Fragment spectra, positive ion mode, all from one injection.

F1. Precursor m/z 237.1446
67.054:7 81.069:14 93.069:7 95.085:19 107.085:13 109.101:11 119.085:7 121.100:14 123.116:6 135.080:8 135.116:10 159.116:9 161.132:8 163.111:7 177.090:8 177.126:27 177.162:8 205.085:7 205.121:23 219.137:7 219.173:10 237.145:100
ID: Best ion formula, uncertain: C12H22NaO3+. Observed at 8.8 min.
Peaks:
- 237.145 = precursor
- 177.126 = C12H17O+
- 163.111 = C11H15O+
- 161.132 = C12H17+
- 159.116 = C12H15+
- 135.116 = C10H15+
- 135.080 = C9H11O+
- 123.116 = C9H15+
- 121.100 = C9H13+
- 119.085 = C9H11+
- 109.101 = C8H13+
- 107.085 = C8H11+
- 95.085 = C7H11+
- 93.069 = C7H9+
- 81.069 = C6H9+
- 67.054 = C5H7+

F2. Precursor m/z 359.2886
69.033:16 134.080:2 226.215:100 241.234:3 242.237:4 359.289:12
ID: Ion C19H39N2O4+, likely [M+H]+ of C19H38N2O4; structure open. Observed at 8.8 min.
Peaks:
- 359.289 = precursor
- 226.215 = C14H28NO+
- 69.033 = C4H5O+
Ranked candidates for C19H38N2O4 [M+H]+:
- CCCCCCCCCCCC(=O)NCCN(CCO)CCC(=O)O: 0.19
- CCCCCCCCCCCC(=O)NCCN(CCO)C(C)C(=O)O: 0.06
- something else: 0.75

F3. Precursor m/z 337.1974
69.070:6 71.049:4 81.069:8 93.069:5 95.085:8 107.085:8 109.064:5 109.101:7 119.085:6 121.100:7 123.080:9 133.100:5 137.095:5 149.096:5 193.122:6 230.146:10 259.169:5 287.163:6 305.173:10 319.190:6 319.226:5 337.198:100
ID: Best ion formula, uncertain: C17H30NaO5+. Another ion of the same compound would help confirm this. Observed at 8.8 min.
Peaks:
- 337.198 = precursor
- 259.169 = C17H23O2+
- 193.122 = C12H17O2+
- 149.096 = C10H13O+
- 137.095 = C9H13O+
- 133.100 = C10H13+
- 123.080 = C8H11O+
- 121.100 = C9H13+
- 119.085 = C9H11+
- 109.101 = C8H13+
- 109.064 = C7H9O+
- 107.085 = C8H11+
- 95.085 = C7H11+
- 93.069 = C7H9+
- 81.069 = C6H9+
- 71.049 = C4H7O+
- 69.070 = C5H9+

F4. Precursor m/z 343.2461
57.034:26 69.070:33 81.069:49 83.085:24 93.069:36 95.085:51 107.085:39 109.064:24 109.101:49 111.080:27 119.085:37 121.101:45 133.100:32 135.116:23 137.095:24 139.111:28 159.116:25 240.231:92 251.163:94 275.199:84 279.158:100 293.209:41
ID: Ion C19H35O5+, likely [M+H]+ of C19H34O5; structure open. Observed at 8.8 min.
Peaks:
- 293.209 = C18H29O3+
- 275.199 = C18H27O2+
- 159.116 = C12H15+
- 139.111 = C9H15O+
- 137.095 = C9H13O+
- 135.116 = C10H15+
- 133.100 = C10H13+
- 121.101 = C9H13+
- 119.085 = C9H11+
- 111.080 = C7H11O+
- 109.101 = C8H13+
- 109.064 = C7H9O+
- 107.085 = C8H11+
- 95.085 = C7H11+
- 93.069 = C7H9+
- 83.085 = C6H11+
- 81.069 = C6H9+
- 69.070 = C5H9+
- 57.034 = C3H5O+

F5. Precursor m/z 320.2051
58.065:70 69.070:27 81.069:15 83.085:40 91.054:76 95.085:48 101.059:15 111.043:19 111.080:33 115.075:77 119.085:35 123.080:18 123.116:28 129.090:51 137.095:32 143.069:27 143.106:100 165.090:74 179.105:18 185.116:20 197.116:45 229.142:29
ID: Best ion formula, uncertain: C15H30NO6+. Observed at 8.9 min.
Peaks:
- 229.142 = C12H21O4+
- 185.116 = C10H17O3+
- 165.090 = C10H13O2+
- 143.106 = C8H15O2+
- 143.069 = C7H11O3+
- 137.095 = C9H13O+
- 129.090 = C7H13O2+
- 123.116 = C9H15+
- 123.080 = C8H11O+
- 119.085 = C9H11+
- 115.075 = C6H11O2+
- 111.080 = C7H11O+
- 111.043 = C6H7O2+
- 101.059 = C5H9O2+
- 95.085 = C7H11+
- 91.054 = C7H7+
- 83.085 = C6H11+
- 81.069 = C6H9+
- 69.070 = C5H9+

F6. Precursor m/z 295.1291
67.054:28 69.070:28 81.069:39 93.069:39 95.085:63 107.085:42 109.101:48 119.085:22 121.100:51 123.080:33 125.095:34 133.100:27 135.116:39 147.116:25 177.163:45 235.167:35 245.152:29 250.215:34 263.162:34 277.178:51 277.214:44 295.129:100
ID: Ion C14H24KO4+, likely [M+K]+ of C14H24O4; structure open. Another ion of the same compound would help confirm this. Observed at 8.9 min.
Peaks:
- 295.129 = precursor
- 177.163 = C13H21+
- 147.116 = C11H15+
- 135.116 = C10H15+
- 133.100 = C10H13+
- 125.095 = C8H13O+
- 123.080 = C8H11O+
- 121.100 = C9H13+
- 119.085 = C9H11+
- 109.101 = C8H13+
- 107.085 = C8H11+
- 95.085 = C7H11+
- 93.069 = C7H9+
- 81.069 = C6H9+
- 69.070 = C5H9+
- 67.054 = C5H7+

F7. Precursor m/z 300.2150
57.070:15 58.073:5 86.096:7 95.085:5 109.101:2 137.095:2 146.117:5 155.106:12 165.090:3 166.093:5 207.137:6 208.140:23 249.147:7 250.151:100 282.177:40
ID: Ion formula C16H30NO4+; adduct and structure open. A better scan would help confirm this. Much of the strong signal is not assigned to this ion. Observed at 8.9 min.

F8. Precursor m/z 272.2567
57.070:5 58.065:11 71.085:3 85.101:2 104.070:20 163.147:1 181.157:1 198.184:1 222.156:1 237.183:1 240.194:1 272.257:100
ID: [M+H]+ of C16H33NO2; probably 2-(Dodecyldimethylammonio)acetate, CCCCCCCCCCCC[N+](C)(C)CC(=O)[O-] or a near isomer. Likely class: Carboxylic acids and derivatives. Observed at 8.9 min.
Peaks:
- 272.257 = precursor
- 198.184 = C12H24NO+
- 104.070 = C4H10NO2+
- 85.101 = C6H13+
- 71.085 = C5H11+
- 58.065 = C3H8N+
- 57.070 = C4H9+
Ranked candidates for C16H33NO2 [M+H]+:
- 2-(Dodecyldimethylammonio)acetate, CCCCCCCCCCCC[N+](C)(C)CC(=O)[O-]: 0.82
- something else: 0.18

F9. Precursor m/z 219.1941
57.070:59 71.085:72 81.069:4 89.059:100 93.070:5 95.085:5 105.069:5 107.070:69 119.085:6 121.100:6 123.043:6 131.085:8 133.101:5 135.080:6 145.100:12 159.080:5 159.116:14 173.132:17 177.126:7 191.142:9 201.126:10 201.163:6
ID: Ion C12H27O3+, likely [M+H]+ of C12H26O3; structure open. Observed at 8.9 min.
Peaks:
- 121.100 = C9H13+
- 107.070 = C4H11O3+
- 95.085 = C7H11+
- 93.070 = C7H9+
- 81.069 = C6H9+
- 71.085 = C5H11+
- 57.070 = C4H9+

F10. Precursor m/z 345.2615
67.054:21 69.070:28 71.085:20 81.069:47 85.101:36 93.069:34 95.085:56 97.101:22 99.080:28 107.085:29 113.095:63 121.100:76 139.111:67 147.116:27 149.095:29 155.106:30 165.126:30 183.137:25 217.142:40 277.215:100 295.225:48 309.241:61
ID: Tentatively the lipid FA 18:1;O3 methyl ester (C19H36O5, [M+H]+). Observed at 8.9 min.
Peaks:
- 309.241 = C19H33O3+
- 295.225 = C18H31O3+
- 277.215 = C18H29O2+
- 217.142 = C11H21O4+
- 183.137 = C11H19O2+
- 165.126 = C11H17O+
- 155.106 = C9H15O2+
- 149.095 = C10H13O+
- 147.116 = C11H15+
- 139.111 = C9H15O+
- 121.100 = C9H13+
- 113.095 = C7H13O+
- 107.085 = C8H11+
- 99.080 = C6H11O+
- 97.101 = C7H13+
- 95.085 = C7H11+
- 93.069 = C7H9+
- 85.101 = C6H13+
- 81.069 = C6H9+
- 71.085 = C5H11+
- 69.070 = C5H9+
- 67.054 = C5H7+

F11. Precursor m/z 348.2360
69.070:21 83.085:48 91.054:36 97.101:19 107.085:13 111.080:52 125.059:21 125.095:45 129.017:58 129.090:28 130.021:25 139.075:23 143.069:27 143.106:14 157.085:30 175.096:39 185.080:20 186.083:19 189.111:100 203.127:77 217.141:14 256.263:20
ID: Ion C17H34NO6+, likely [M+NH4]+ of C17H30O6; structure open. Likely class: Fatty Acyls. Observed at 8.9 min.
Peaks:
- 217.141 = C11H21O4+
- 203.127 = C10H19O4+
- 189.111 = C9H17O4+
- 185.080 = C9H13O4+
- 175.096 = C8H15O4+
- 157.085 = C8H13O3+
- 143.106 = C8H15O2+
- 143.069 = C7H11O3+
- 139.075 = C8H11O2+
- 129.090 = C7H13O2+
- 129.017 = C5H5O4+
- 125.095 = C8H13O+
- 125.059 = C7H9O2+
- 111.080 = C7H11O+
- 107.085 = C8H11+
- 97.101 = C7H13+
- 91.054 = C7H7+
- 83.085 = C6H11+
- 69.070 = C5H9+
Ranked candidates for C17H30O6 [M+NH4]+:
- O=C(O)CCCCCCCOC(=O)CCCCCCCC(=O)O (in silico): 0.11
- something else: 0.89

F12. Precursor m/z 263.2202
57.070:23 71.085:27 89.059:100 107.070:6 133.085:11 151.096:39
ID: [M+H]+ of C14H30O4, probably 2-[2-(2-octoxyethoxy)ethoxy]ethanol, CCCCCCCCOCCOCCOCCO. Likely class: Organooxygen compounds. Observed at 9.0 min.
Peaks:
- 151.096 = C6H15O4+ (*OCCOCCOCCO)
- 107.070 = C4H11O3+ (*OCCOCCO)
- 71.085 = C5H11+ (*CCCCC)
- 57.070 = C4H9+ (*CCCC)
Ranked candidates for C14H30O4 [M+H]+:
- 2-[2-(2-octoxyethoxy)ethoxy]ethanol, CCCCCCCCOCCOCCOCCO: 0.70
- 2-[2-[2-(2-ethylhexoxy)ethoxy]ethoxy]ethanol, CCCCC(CC)COCCOCCOCCO: 0.04
- something else: 0.26

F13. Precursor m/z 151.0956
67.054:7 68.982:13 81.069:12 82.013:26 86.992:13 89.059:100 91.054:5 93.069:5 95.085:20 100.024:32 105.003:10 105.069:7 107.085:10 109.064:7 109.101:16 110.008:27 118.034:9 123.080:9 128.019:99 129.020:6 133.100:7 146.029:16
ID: Tentatively Triethylene glycol, OCCOCCOCCO or a related isomer (C6H14O4, [M+H]+). Much of the strong signal is not assigned to this ion. Observed at 9.0 min.

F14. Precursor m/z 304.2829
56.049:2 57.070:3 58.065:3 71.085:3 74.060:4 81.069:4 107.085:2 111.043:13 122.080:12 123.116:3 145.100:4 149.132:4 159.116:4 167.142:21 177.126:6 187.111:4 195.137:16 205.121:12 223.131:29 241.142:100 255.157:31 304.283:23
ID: Ion formula C17H38NO3+; adduct and structure open. Another ion of the same compound would help confirm this. Much of the strong signal is not assigned to this ion. Observed at 9.0 min.

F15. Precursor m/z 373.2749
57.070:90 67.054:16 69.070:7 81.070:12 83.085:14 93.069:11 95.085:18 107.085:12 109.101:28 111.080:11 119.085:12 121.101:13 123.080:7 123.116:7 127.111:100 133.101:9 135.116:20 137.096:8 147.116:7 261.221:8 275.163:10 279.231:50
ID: Tentative formulas, best first: C21H41O3S+ 0.51. If C21H41O3S+: fragment formulas: 279.231 C18H31O2+, 261.221 C18H29O+, 147.116 C11H15+, 137.096 C9H13O+, 135.116 C10H15+, 133.101 C10H13+, 127.111 C8H15O+, 123.116 C9H15+, 123.080 C8H11O+, 121.101 C9H13+, 119.085 C9H11+, 111.080 C7H11O+, 109.101 C8H13+, 107.085 C8H11+, 95.085 C7H11+, 93.069 C7H9+, 83.085 C6H11+, 81.070 C6H9+, 69.070 C5H9+, 67.054 C5H7+, 57.070 C4H9+. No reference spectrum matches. Observed at 9.0 min.

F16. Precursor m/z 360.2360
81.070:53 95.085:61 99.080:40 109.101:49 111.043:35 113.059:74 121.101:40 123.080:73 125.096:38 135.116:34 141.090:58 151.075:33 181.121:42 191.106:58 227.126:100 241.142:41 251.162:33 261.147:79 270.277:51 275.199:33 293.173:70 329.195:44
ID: Best ion formula, uncertain: C18H34NO6+. Observed at 9.1 min.
Peaks:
- 293.173 = C17H25O4+
- 261.147 = C16H21O3+
- 251.162 = C15H23O3+
- 241.142 = C13H21O4+
- 227.126 = C12H19O4+
- 191.106 = C12H15O2+
- 181.121 = C11H17O2+
- 151.075 = C9H11O2+
- 141.090 = C8H13O2+
- 135.116 = C10H15+
- 125.096 = C8H13O+
- 123.080 = C8H11O+
- 121.101 = C9H13+
- 113.059 = C6H9O2+
- 111.043 = C6H7O2+
- 109.101 = C8H13+
- 99.080 = C6H11O+
- 95.085 = C7H11+
- 81.070 = C6H9+

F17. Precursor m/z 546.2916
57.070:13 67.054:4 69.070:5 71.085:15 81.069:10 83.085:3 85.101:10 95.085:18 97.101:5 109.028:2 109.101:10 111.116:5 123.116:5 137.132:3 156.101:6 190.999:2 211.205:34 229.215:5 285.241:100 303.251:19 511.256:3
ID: Tentatively the lipid SQMG 14:0 (C23H44O11S, [M+NH4]+). Observed at 9.1 min.
Peaks:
- 303.251 = C17H35O4+
- 285.241 = C17H33O3+
- 229.215 = C14H29O2+
- 211.205 = C14H27O+
- 156.101 = C8H14NO2+
- 123.116 = C9H15+
- 111.116 = C8H15+
- 109.101 = C8H13+
- 97.101 = C7H13+
- 95.085 = C7H11+
- 85.101 = C6H13+
- 81.069 = C6H9+
- 71.085 = C5H11+
- 69.070 = C5H9+
- 67.054 = C5H7+
- 57.070 = C4H9+

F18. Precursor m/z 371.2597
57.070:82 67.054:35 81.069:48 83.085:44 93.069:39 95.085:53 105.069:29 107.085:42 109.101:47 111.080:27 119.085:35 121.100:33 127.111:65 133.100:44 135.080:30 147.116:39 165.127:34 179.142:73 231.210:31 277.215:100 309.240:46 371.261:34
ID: Tentative formulas, best first: C21H39O3S+ 0.52. If C21H39O3S+: main product ions: 309.240 C19H33O3+, 277.215 C18H29O2+, 231.210 C17H27+, 179.142 C12H19O+, 165.127 C11H17O+, 147.116 C11H15+, 135.080 C9H11O+, 133.100 C10H13+, 127.111 C8H15O+, 121.100 C9H13+, 119.085 C9H11+, 111.080 C7H11O+, 109.101 C8H13+, 107.085 C8H11+, 105.069 C8H9+, 95.085 C7H11+, 93.069 C7H9+, 83.085 C6H11+, 81.069 C6H9+, 67.054 C5H7+, 57.070 C4H9+. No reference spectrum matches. Observed at 9.2 min.

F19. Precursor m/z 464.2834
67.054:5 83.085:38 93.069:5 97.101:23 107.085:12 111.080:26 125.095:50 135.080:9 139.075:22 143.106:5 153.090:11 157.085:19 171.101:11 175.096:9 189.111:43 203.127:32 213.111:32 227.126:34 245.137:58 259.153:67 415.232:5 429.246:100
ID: Best ion formula, uncertain: C22H42NO9+. Observed at 9.2 min.
Peaks:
- 429.246 = C22H37O8+
- 259.153 = C13H23O5+
- 245.137 = C12H21O5+
- 227.126 = C12H19O4+
- 213.111 = C11H17O4+
- 203.127 = C10H19O4+
- 189.111 = C9H17O4+
- 175.096 = C8H15O4+
- 171.101 = C9H15O3+
- 157.085 = C8H13O3+
- 153.090 = C9H13O2+
- 143.106 = C8H15O2+
- 139.075 = C8H11O2+
- 135.080 = C9H11O+
- 125.095 = C8H13O+
- 111.080 = C7H11O+
- 107.085 = C8H11+
- 97.101 = C7H13+
- 93.069 = C7H9+
- 83.085 = C6H11+
- 67.054 = C5H7+

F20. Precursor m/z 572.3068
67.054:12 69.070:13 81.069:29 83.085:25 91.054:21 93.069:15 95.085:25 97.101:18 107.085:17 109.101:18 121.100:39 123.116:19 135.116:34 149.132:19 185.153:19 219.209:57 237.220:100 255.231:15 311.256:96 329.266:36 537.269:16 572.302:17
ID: Likely the lipid SQMG 16:1 (C25H46O11S, [M+NH4]+). Observed at 9.2 min.
Peaks:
- 572.302 = precursor
- 537.269 = C25H45O10S+
- 329.266 = C19H37O4+
- 311.256 = C19H35O3+
- 255.231 = C16H31O2+
- 237.220 = C16H29O+
- 219.209 = C16H27+
- 185.153 = C11H21O2+
- 149.132 = C11H17+
- 135.116 = C10H15+
- 123.116 = C9H15+
- 121.100 = C9H13+
- 109.101 = C8H13+
- 107.085 = C8H11+
- 97.101 = C7H13+
- 95.085 = C7H11+
- 93.069 = C7H9+
- 91.054 = C7H7+
- 83.085 = C6H11+
- 81.069 = C6H9+
- 69.070 = C5H9+
- 67.054 = C5H7+

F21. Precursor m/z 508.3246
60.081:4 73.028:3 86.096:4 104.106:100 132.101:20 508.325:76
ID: [M+H]+ of C28H45NO7; probably CCC=CCC=CCC=CCC=CCC=CCC(=O)OCC(O)COC(OCC[N+](C)(C)C)C(=O)[O-] or a near isomer. Observed at 9.3 min.
Peaks:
- 508.325 = precursor
- 132.101 = C6H14NO2+
- 104.106 = C5H14NO+
- 86.096 = C5H12N+
- 60.081 = C3H10N+
Ranked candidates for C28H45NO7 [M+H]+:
- CCC=CCC=CCC=CCC=CCC=CCC(=O)OCC(O)COC(OCC[N+](C)(C)C)C(=O)[O-]: 0.71
- something else: 0.29

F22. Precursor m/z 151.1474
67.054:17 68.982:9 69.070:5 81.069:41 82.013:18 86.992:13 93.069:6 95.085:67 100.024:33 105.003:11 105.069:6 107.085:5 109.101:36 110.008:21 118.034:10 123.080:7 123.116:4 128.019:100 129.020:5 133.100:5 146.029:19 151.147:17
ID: Ion formula C11H19+; adduct and structure open. Much of the strong signal is not assigned to this ion. Observed at 9.3 min.

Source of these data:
Listed for the study as a whole: environmental samples, Synechococcus
Mass spectrometer: Q Exactive Plus
Preparation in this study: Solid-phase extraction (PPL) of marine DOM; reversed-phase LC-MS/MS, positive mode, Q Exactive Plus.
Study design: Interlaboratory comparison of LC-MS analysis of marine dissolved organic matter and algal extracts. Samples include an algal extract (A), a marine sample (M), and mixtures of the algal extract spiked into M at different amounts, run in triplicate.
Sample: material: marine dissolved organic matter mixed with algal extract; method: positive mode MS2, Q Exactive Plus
Dataset: DOM Inter-Laboratory-LCMS-2021-Lab030
Tags: DOM, Interlab study
Repository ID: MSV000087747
